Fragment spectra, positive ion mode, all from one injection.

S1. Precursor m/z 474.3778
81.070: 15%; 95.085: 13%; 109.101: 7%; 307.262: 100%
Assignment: C26H52NO6+; most likely C26H48O6 as [M+NH4]+. No structure assigned. Some main peaks are unassigned, so the spectrum may be mixed. Retention time: 6.4 min.

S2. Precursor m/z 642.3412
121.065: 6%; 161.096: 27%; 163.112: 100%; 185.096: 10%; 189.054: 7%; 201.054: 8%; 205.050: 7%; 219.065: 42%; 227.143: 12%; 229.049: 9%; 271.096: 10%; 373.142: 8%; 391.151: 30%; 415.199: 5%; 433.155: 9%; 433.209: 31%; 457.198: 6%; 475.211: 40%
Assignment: Tentative composition C39H48NO7+. Retention time: 6.5 min.
Assigned peaks: 475.211 C29H31O6+ | 433.209 C23H31NO7+• | 373.142 C24H21O4+ | 271.096 C16H15O4+ | 229.049 C13H9O4+ | 227.143 C16H19O+ | 219.065 C12H11O4+ | 205.050 C11H9O4+ | 201.054 C12H9O3+ | 189.054 C11H9O3+ | 185.096 C13H13O+ | 163.112 C11H15O+ | 161.096 C11H13O+ | 121.065 C8H9O+

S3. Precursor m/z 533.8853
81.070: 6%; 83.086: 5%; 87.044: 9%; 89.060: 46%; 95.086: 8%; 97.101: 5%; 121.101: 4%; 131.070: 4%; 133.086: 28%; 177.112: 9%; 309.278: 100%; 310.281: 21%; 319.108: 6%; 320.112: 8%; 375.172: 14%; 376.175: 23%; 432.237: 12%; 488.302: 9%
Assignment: Small ions: 133.086 C6H13O3+, 95.086 C7H11+, 89.060 C4H9O2+, 87.044 C4H7O2+, 83.086 C6H11+, 81.070 C6H9+. Possible markers: 133.086 (polyethylene glycol unit), 89.060 (polyethylene glycol unit). Retention time: 6.5 min.

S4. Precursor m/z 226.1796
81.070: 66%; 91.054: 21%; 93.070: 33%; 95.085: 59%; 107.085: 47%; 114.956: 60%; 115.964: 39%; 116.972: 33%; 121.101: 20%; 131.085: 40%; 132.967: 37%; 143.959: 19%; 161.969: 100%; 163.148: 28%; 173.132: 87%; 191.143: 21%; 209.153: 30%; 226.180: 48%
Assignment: Tentative composition C13H24NO2+. Retention time: 6.6 min.
Assigned peaks: 226.180 C13H24NO2+ (precursor) | 209.153 C13H21O2+ loss of NH3 | 191.143 C13H19O+ loss of H2O + NH3 | 173.132 C13H17+ loss of 2 H2O + NH3 | 163.148 C12H19+ loss of CH5NO2 | 131.085 C10H11+ loss of C3H13NO2 | 121.101 C9H13+ | 107.085 C8H11+ | 95.085 C7H11+ | 93.070 C7H9+ | 91.054 C7H7+ | 81.070 C6H9+

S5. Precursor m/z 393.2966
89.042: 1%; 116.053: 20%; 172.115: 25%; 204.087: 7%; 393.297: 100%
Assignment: Tentative composition C22H42NaO4+. A better scan would help confirm this. Retention time: 6.9 min.

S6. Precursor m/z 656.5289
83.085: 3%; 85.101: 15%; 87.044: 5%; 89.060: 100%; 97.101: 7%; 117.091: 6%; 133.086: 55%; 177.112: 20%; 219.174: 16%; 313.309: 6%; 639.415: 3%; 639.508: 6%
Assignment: Tentatively CCCCCCCCCCCCCCCCOCCOCCOCCOCCOCCOCCOCCOCCOCCO or a related isomer (C34H70O10, [M+NH4]+). Retention time: 6.9 min.
Ranked candidates for C34H70O10 [M+NH4]+: CCCCCCCCCCCCCCCCOCCOCCOCCOCCOCCOCCOCCOCCOCCO, p=67% | not listed, p=33%
Assigned peaks: 313.309 C20H41O2+ | 219.174 C15H23O+ | 117.091 C6H13O2+ | 97.101 C7H13+ | 87.044 C4H7O2+ | 85.101 C6H13+

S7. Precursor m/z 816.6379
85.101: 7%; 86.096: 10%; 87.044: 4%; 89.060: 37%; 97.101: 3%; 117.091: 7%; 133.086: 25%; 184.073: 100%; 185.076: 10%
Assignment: Small ions: 133.086 C6H13O3+, 117.091 C6H13O2+, 89.060 C4H9O2+, 86.096 C5H12N+, 85.101 C6H13+. Possible markers: 133.086 (polyethylene glycol unit), 89.060 (polyethylene glycol unit). Retention time: 7.3 min.

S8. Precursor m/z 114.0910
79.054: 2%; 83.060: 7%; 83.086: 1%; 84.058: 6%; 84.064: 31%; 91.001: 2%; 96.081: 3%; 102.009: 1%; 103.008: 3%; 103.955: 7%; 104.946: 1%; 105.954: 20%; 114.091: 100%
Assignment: Composition C6H12NO+; not identified further. Retention time: 9.7 min.

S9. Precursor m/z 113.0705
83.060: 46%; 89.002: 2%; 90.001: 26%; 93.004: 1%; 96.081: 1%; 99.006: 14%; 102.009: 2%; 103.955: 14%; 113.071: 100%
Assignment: C5H9N2O+; most likely C5H8N2O as [M+H]+. No structure assigned. Retention time: 9.7 min.

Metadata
Organism: Homo sapiens
MS platform: Q Exactive
Study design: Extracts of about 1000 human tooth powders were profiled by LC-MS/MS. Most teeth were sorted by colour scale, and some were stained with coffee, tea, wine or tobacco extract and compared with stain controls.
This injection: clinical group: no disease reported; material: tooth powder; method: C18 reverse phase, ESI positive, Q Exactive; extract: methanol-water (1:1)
Dataset: phase2 1000 teeth
Accession: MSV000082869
